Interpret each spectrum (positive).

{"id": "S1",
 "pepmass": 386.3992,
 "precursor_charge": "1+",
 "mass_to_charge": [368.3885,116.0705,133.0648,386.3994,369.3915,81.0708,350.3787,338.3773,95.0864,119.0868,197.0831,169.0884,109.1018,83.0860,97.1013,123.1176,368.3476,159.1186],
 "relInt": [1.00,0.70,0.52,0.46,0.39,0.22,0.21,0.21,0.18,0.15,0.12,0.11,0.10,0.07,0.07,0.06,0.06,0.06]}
Likely formula C24H51NO2 ([M+H]+, ion C24H52NO2+). Observed at 5.0 min.

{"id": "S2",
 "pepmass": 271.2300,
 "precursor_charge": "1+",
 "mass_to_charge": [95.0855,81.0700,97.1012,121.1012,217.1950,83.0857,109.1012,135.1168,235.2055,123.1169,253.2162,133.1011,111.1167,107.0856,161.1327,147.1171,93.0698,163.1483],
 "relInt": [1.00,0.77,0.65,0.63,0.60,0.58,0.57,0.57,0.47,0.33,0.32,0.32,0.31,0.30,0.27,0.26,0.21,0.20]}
No formula scored well. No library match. Observed at 5.5 min.

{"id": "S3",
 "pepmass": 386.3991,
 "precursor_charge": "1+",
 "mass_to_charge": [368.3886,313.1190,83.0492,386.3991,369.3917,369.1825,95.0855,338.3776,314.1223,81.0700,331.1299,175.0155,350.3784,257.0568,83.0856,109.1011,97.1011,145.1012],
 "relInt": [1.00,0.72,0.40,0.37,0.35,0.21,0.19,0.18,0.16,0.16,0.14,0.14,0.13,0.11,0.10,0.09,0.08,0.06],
 "annotation": ["C24H50NO+","","C5H7O+","precursor","","","C7H11+","C23H48N+","","C6H9+","","","C24H48N+","","C6H11+","C8H13+","C7H13+",""]}
Ion formula probably C24H52NO2+. Observed at 5.7 min.

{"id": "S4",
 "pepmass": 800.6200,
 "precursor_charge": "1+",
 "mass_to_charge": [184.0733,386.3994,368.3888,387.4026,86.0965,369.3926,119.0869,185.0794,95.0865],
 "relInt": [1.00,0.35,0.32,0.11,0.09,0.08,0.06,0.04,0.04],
 "annotation": ["C5H15NO4P+","C24H52NO2+","C24H50NO+","","C5H12N+","","","","C7H11+"]}
Ion formula probably C45H87NO8P+. Observed at 5.5 min.

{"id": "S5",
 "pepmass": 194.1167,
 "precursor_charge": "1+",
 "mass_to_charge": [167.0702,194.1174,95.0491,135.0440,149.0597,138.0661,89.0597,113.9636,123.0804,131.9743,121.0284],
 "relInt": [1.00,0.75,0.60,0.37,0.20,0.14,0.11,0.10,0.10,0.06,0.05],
 "annotation": ["","precursor","C6H7O+","C8H7O2+","C9H9O2+","","","","C8H11O+","","C7H5O2+"]}
Ion formula C11H16NO2+; adduct and structure open. Observed at 5.5 min.

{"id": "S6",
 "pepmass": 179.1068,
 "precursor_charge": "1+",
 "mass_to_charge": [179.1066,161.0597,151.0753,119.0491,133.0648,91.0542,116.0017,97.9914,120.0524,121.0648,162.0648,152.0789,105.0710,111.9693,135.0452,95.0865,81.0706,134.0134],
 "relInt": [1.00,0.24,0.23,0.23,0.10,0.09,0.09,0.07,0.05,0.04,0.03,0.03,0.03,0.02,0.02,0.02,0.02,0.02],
 "annotation": ["precursor","","C9H11O2+","C8H7O+","C9H9O+","C7H7+","","","","C8H9O+","","","","","","C7H11+","C6H9+",""]}
Likely formula C11H14O2 ([M+H]+, ion C11H15O2+). Observed at 4.9 min.

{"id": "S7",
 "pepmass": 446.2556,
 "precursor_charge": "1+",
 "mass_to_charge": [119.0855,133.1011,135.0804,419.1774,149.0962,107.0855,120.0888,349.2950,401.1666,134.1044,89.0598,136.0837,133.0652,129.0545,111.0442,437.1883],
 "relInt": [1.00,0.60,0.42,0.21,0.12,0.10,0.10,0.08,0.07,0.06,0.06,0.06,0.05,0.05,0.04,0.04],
 "annotation": ["C9H11+","C10H13+","C9H11O+","","C10H13O+","C8H11+","","","","","","","C9H9O+","C6H9O3+","C6H7O2+",""]}
Likely formula C25H32O6 ([M+NH4]+, ion C25H36NO6+). Observed at 5.5 min.
Chance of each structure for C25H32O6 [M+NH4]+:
- Cc1ccc(C2OC3COC(c4ccc(C(C)C)cc4)OC3C(C(O)CO)O2)cc1C (0.12)
- Cc1ccc(C2OCC3OC(c4ccc(C(C)C)cc4)OC(C(O)CO)C3O2)cc1C (0.04)
- not listed (0.84)

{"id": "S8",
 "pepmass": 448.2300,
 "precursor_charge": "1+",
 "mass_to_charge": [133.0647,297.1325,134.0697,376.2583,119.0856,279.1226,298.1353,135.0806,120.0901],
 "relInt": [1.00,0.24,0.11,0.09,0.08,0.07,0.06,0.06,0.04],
 "annotation": ["C9H9O+","C15H21O6+","","","C9H11+","C15H19O5+","","C9H11O+",""]}
Likely formula C24H30O7 ([M+NH4]+, ion C24H34NO7+). Observed at 5.0 min.

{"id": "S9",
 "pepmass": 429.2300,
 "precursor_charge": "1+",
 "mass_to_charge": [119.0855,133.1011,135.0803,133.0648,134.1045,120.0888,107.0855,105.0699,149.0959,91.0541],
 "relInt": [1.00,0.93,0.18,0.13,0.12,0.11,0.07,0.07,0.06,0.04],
 "annotation": ["C9H11+","C10H13+","C9H11O+","C9H9O+","","","C8H11+","C8H9+","C10H13O+","C7H7+"]}
Ion formula probably C25H33O6+. This scan alone may not settle the call. Observed at 5.5 min.

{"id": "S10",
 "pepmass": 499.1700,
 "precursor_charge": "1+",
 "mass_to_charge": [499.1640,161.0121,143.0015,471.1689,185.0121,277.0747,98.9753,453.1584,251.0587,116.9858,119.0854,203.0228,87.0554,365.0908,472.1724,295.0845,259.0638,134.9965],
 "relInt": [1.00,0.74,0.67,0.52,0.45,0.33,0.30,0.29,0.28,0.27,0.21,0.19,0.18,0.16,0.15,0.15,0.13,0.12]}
Low-mass fragments fit 119.0854 C9H11+, 87.0554 C3H7N2O+. No formula scored well. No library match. Observed at 5.3 min.

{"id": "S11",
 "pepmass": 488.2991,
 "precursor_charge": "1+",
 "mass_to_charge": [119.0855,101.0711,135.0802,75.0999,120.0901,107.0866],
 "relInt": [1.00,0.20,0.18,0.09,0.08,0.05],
 "annotation": ["C9H11+","","C9H11O+","","",""]}
Ion formula probably C28H42NO6+. This scan alone may not settle the call. Observed at 5.2 min.

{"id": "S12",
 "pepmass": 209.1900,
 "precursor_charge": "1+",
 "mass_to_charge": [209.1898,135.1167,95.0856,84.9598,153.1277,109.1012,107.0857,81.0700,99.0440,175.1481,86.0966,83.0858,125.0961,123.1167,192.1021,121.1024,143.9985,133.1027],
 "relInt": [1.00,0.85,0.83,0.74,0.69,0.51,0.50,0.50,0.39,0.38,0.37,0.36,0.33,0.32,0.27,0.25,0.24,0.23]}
Precursor loses C4H8 to 153.1277. Low-mass fragments fit 153.1277 C10H17O+, 109.1012 C8H13+, 107.0857 C8H11+, 95.0856 C7H11+, 83.0858 C6H11+, 81.0700 C6H9+. No formula scored well. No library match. Observed at 5.0 min.

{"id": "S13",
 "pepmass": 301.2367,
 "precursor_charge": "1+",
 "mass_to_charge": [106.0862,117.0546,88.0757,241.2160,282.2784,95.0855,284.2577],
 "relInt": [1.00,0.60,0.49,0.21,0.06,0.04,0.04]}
Precursor loses C2H4O2 to 241.2160. Low-mass fragments fit 117.0546 C5H9O3+, 88.0757 C4H10NO+. No formula scored well. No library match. Observed at 5.6 min.

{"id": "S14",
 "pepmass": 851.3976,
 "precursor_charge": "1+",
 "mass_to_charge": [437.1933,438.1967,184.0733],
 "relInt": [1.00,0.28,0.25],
 "annotation": ["C24H30NaO6+","","C9H12O4+•"]}
Ion formula probably C48H60NaO12+. Observed at 5.0 min.

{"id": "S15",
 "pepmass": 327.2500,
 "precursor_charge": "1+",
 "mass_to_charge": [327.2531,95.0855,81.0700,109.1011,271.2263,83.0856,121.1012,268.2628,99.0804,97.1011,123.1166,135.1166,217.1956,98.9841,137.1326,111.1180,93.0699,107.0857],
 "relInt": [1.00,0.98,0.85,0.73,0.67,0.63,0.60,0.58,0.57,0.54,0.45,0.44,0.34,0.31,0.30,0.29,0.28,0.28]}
Low-mass fragments fit 109.1011 C8H13+, 107.0857 C8H11+, 97.1011 C7H13+, 95.0855 C7H11+, 93.0699 C7H9+, 83.0856 C6H11+, 81.0700 C6H9+. No formula scored well. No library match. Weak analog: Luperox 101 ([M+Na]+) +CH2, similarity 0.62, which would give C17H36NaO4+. Observed at 5.6 min.

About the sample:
Organisms in the study include: Homo sapiens, Propionibacterium acnes
Instrument: Q Exactive
Preparation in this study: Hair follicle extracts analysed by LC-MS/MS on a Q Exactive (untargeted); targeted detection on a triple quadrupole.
Project: hair follicles propimycin detection
